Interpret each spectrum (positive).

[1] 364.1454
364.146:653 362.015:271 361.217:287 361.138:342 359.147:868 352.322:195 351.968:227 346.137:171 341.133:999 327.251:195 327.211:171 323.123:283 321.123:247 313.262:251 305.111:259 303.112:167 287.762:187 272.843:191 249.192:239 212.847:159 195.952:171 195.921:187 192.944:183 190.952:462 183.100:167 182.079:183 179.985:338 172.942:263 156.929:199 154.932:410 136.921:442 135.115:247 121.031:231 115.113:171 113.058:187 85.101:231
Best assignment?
Neutral losses: H2O to 346.137. Low-mass fragments fit 85.101 C6H13+. Retention time: 5.7 min.

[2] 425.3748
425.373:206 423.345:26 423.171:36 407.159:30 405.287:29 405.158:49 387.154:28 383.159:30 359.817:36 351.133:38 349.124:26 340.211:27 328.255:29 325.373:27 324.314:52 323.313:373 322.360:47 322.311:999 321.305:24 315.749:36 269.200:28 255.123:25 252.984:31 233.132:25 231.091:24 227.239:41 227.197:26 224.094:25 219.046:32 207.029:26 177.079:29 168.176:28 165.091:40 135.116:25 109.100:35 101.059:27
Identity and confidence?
Tentatively CCCCCCCCC=CCCCCCCCC(=O)NCCC[N+](C)(C)CC(=O)[O-] or a related isomer (C25H48N2O3, [M+H]+). Retention time: 6.1 min.
Peak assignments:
- 425.373: C25H49N2O3+ (precursor)
- 322.311: C21H40NO+
- 227.239: C15H31O+
Ranked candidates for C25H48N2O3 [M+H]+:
- CCCCCCCCC=CCCCCCCCC(=O)NCCC[N+](C)(C)CC(=O)[O-], p=63%
- other, p=37%

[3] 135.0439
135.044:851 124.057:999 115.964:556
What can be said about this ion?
Best ion formula, uncertain: C8H7O2+. May be an in-source fragment. Some main peaks are unassigned, so the spectrum may be mixed. Retention time: 6.2 min.

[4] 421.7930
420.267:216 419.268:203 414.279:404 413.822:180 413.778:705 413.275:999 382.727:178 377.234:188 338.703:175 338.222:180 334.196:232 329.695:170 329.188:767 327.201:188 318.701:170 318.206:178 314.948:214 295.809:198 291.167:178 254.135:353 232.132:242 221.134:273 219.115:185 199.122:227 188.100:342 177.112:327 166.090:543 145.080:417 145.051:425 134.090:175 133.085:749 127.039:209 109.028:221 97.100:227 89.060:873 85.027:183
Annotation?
Low-mass fragments fit 97.100 C7H13+, 89.060 C4H9O2+. Possible markers: 89.060 (polyethylene glycol unit). Retention time: 6.8 min.

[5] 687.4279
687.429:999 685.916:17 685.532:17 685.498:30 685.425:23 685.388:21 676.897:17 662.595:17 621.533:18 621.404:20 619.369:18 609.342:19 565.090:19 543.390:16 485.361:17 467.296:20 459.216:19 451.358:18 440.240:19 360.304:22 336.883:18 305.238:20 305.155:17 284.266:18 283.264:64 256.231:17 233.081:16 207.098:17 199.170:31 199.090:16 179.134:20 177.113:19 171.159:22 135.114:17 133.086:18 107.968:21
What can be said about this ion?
Neutral losses: C5H8 to 619.369. Low-mass fragments fit 171.159 C8H19N4+. Retention time: 7.1 min.

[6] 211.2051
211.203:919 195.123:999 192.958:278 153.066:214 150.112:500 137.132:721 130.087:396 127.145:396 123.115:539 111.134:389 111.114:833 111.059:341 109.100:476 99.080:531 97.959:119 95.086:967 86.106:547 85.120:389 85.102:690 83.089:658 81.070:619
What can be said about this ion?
Low-mass fragments fit 95.086 C7H11+, 85.102 C6H13+, 81.070 C6H9+. Retention time: 7.2 min.

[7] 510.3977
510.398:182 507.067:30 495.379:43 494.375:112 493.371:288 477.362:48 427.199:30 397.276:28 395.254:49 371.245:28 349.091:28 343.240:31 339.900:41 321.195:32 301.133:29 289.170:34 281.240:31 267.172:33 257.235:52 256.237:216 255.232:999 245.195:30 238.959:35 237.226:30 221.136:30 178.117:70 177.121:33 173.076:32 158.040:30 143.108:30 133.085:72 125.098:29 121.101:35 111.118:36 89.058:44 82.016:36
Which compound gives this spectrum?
Tentatively CCCCCCCCCCCCCC(=O)OCCOCCOCCOCCOCCOCCO or a related isomer (C26H52O8, [M+NH4]+). Likely class: Fatty Acyls. Retention time: 7.2 min.
Peak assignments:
- 510.398: C26H56NO8+ (precursor)
- 493.371: C26H53O8+ (NH3 lost)
- 255.232: C16H31O2+
- 133.085: C6H13O3+
Ranked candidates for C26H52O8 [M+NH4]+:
- CCCCCCCCCCCCCC(=O)OCCOCCOCCOCCOCCOCCO, p=54%
- other, p=46%

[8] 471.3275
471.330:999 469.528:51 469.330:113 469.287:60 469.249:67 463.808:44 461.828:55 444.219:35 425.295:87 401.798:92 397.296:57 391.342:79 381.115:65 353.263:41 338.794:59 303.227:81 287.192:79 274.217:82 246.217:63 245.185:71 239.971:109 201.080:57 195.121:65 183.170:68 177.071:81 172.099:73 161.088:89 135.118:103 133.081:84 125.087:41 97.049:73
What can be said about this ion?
Ion formula C24H48NaO7+; adduct and structure open. This ion alone may not settle the call. Retention time: 7.3 min.

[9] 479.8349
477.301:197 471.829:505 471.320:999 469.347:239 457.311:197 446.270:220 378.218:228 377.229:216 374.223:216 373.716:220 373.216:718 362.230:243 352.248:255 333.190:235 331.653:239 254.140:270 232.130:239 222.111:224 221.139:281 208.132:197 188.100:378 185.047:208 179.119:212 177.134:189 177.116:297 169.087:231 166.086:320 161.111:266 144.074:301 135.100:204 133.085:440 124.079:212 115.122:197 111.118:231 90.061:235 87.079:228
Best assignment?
Low-mass fragments fit 115.122 C6H15N2+, 111.118 C8H15+. Retention time: 7.4 min.

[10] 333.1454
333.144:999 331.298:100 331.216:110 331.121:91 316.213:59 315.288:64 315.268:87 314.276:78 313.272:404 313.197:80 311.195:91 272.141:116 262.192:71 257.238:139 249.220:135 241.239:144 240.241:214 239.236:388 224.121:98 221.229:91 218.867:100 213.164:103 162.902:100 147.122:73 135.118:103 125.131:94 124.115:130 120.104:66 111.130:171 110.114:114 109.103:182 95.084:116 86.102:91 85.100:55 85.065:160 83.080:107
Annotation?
Ion formula C20H22NaO3+; adduct and structure open. This ion alone may not settle the call. Some main peaks are unassigned, so the spectrum may be mixed. Retention time: 7.4 min.

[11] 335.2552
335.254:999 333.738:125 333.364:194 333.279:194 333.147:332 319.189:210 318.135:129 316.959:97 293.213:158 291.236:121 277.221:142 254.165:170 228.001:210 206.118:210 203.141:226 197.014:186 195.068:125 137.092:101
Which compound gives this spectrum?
Best ion formula, uncertain: C19H36NaO3+. This ion alone may not settle the call. Retention time: 7.7 min.

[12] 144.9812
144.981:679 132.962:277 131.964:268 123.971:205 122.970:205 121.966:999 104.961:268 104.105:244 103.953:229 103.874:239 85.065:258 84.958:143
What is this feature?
Likely iron adduct ion: FeC3H7NO2+. A better scan would help confirm this. Retention time: 7.8 min.

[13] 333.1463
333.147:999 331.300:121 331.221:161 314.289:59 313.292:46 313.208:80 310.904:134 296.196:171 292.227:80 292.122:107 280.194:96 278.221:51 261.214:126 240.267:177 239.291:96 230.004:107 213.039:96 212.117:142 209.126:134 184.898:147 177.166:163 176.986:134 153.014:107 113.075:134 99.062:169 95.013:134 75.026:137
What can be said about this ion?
Ion formula C20H22NaO3+; adduct and structure open. This ion alone may not settle the call. Some main peaks are unassigned, so the spectrum may be mixed. Retention time: 7.9 min.

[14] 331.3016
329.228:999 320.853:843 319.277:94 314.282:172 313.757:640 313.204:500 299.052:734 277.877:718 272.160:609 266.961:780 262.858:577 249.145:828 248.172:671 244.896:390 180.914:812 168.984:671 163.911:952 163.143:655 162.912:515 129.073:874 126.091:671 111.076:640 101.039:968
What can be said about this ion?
Low-mass fragments fit 101.039 C8H5+. Retention time: 8.2 min.

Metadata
Organism or sample type: Homo sapiens
MS platform: maXis
Time: week 0
Treatment: personal products before study
Clinical group: healthy
Material: skin swab, Arm
Method: C18 positive ESI, maXis Q-TOF
Project: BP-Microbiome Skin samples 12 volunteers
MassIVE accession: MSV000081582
